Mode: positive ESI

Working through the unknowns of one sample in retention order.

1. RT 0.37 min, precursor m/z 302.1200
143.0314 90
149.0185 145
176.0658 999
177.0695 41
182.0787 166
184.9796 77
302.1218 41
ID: Best ion formula, uncertain: C11H21NNaO7+.

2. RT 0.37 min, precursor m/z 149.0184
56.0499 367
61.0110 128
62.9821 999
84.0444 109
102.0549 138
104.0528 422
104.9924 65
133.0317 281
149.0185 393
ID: No annotation.

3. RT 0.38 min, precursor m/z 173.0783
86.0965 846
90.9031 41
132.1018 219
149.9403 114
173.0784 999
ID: Likely inorganic or metal-containing ion. This scan alone may not settle the call. Estimated probability 0.78.

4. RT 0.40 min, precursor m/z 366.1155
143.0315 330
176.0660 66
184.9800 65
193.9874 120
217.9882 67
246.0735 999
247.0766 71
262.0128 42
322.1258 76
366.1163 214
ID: Best ion formula, uncertain: C15H21NNaO8+. This scan alone may not settle the call. Estimated probability 0.74.
Annotated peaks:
143.0315: C4H8NaO4+
246.0735: C11H13NNaO4+ (C4H8O4 lost)
322.1258: C14H21NNaO6+ (CO2 lost)
366.1163: precursor

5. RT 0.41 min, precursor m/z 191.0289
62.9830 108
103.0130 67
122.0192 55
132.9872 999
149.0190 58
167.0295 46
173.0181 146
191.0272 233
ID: Likely inorganic or metal-containing ion. Estimated probability 0.80.

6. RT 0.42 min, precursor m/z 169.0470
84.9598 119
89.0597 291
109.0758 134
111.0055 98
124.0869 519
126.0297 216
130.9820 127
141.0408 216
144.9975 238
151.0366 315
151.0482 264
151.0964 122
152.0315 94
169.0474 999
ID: Best ion formula, uncertain: C6H10NaO4+.

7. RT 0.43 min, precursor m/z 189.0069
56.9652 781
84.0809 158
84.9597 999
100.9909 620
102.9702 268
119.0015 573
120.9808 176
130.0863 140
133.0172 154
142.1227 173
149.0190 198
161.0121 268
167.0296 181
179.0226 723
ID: Likely calcium adduct ion: CaC5H9O5+. Estimated probability 0.54.

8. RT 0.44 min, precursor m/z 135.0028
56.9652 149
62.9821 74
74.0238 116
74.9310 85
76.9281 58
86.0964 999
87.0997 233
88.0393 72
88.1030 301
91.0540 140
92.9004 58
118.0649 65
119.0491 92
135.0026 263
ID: Not annotated.

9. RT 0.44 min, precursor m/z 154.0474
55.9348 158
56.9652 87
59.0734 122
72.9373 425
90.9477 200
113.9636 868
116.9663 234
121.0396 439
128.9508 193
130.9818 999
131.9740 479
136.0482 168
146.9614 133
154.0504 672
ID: No confident match or formula.

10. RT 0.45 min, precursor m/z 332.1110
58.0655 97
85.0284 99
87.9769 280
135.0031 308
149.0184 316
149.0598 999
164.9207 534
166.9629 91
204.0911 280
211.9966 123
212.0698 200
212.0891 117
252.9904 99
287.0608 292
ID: By mass alone: 85.0284 C4H5O2+, 58.0655 C3H8N+.

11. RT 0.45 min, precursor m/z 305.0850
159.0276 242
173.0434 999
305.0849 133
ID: Ion C11H14N4NaO5+, likely [M+Na]+ of C11H14N4O5; structure open. Estimated probability 0.88.
Annotated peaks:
159.0276: C5H4N4NaO+ (C6H10O4 lost)
173.0434: C6H6N4NaO+ (C5H8O4 lost)
305.0849: precursor
Ranked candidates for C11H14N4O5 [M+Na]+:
1-Methylinosine, Cn1cnc2c(ncn2C2OC(CO)C(O)C2O)c1=O (8%)
6-O-methylinosine, COc1ncnc2c1ncn2C1OC(CO)C(O)C1O (3%)
something else (89%)

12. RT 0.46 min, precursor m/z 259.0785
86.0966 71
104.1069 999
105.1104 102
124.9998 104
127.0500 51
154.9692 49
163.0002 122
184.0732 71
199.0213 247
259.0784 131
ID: By mass alone: 127.0500 C5H7N2O2+.

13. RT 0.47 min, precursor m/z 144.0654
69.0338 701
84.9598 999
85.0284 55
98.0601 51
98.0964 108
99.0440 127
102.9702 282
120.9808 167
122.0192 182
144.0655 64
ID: The ion is C6H10NO3+. Some main peaks are unassigned, so the spectrum may be mixed.

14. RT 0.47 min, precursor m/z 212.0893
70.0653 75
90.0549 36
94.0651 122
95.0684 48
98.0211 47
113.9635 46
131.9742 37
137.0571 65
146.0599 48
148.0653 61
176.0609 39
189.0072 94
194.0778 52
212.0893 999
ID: The ion is C8H15NNaO4+. This ion alone may not settle the call.

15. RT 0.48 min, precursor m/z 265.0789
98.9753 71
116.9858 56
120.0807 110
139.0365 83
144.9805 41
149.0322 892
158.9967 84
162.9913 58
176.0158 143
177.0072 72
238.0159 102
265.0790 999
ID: Likely Thymidine, Cc1cn(C2CC(O)C(CO)O2)c(=O)[nH]c1=O (C10H14N2O5, [M+Na]+). Estimated probability 0.81.
Annotated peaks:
120.0807: C8H10N+ (C2H4NNaO5 lost)
139.0365: C5H8NaO3+ (C5H6N2O2 lost)
149.0322: C5H6N2NaO2+ (C5H8O3 lost)
265.0790: precursor
Ranked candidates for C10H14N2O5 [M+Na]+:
Thymidine, Cc1cn(C2CC(O)C(CO)O2)c(=O)[nH]c1=O (81%)
something else (19%)
